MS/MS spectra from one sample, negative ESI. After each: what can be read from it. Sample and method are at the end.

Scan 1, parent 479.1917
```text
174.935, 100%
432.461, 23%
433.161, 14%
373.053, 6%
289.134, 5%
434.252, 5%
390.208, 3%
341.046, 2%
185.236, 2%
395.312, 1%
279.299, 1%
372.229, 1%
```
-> Best ion formula, uncertain: C24H31O10-. This scan alone may not settle the call. Some main peaks are unassigned, so the spectrum may be mixed. RT 76.3 min. Collision energy 35.

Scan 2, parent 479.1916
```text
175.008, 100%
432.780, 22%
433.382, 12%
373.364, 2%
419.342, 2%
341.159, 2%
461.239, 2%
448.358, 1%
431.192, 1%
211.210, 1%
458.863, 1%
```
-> Best ion formula, uncertain: C24H31O10-. This scan alone may not settle the call. RT 76.3 min. Collision energy 35.

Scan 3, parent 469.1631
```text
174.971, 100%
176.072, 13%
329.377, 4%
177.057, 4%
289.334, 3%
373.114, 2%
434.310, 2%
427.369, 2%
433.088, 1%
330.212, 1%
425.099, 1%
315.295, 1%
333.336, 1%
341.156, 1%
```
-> Best ion formula, uncertain: C23H30ClO8-. This ion alone may not settle the call. Some main peaks are unassigned, so the spectrum may be mixed. RT 76.3 min. Collision energy 35.

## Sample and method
Listed for the study as a whole: Petroselinum crispum, blank sample
Instrument: LTQ-FT (Thermo Fisher Scientific)
Run details: tissue: root; treatment: cultivation shelf grown; cultivar: Paramount; organism: Petroselinum crispum
Dataset: LC-MS analysis of parsley
